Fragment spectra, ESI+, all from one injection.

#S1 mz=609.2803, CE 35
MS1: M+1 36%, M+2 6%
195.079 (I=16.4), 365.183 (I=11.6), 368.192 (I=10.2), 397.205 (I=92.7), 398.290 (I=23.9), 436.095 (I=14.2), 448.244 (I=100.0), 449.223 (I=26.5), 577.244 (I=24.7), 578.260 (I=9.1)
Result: Tentatively Reserpine, COC(=O)C1C2CC3c4[nH]c5cc(OC)ccc5c4CCN3CC2CC(OC(=O)c2cc(OC)c(OC)c(OC)c2)C1OC (C33H40N2O9, [M+H]+). Confidence 0.56. RT = 41.0 min.
Chance of each structure for C33H40N2O9 [M+H]+: Reserpine, COC(=O)C1C2CC3c4[nH]c5cc(OC)ccc5c4CCN3CC2CC(OC(=O)c2cc(OC)c(OC)c(OC)c2)C1OC (56%); Methoserpidine, COC(=O)C1C2CC3c4[nH]c5ccc(OC)cc5c4CCN3CC2CC(OC(=O)c2cc(OC)c(OC)c(OC)c2)C1OC (14%); not listed (30%)
Assigned peaks: 195.079 C14H11O+; 368.192 C15H30NO9+; 449.223 C30H29N2O2+

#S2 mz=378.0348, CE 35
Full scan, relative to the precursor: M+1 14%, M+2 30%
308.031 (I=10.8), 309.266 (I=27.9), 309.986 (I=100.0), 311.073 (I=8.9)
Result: Likely inorganic or metal-containing ion. A better scan would help confirm this. Confidence 0.78. RT = 41.0 min

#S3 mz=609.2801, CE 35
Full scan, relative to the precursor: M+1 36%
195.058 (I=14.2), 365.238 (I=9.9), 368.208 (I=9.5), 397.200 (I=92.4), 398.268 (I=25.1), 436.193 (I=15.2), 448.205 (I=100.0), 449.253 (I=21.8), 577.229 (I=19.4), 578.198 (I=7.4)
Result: Tentatively Reserpine, COC(=O)C1C2CC3c4[nH]c5cc(OC)ccc5c4CCN3CC2CC(OC(=O)c2cc(OC)c(OC)c(OC)c2)C1OC (C33H40N2O9, [M+H]+). Confidence 0.56. RT = 41.0 min.
Chance of each structure for C33H40N2O9 [M+H]+: Reserpine, COC(=O)C1C2CC3c4[nH]c5cc(OC)ccc5c4CCN3CC2CC(OC(=O)c2cc(OC)c(OC)c(OC)c2)C1OC (56%); not listed (44%)
Assigned peaks: 368.208 C19H30NO6+; 398.268 C25H36NO3+; 436.193 C22H30NO8+

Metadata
Listed for the study as a whole: Jatropha curcas, blank sample
Mass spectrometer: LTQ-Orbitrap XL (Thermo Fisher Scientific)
Run details: organism: Jatropha curcas; tissue: fruit; dev stage: stage 1 (female flower-buds); isolate: KDRI2022_SE15_JC0001
Data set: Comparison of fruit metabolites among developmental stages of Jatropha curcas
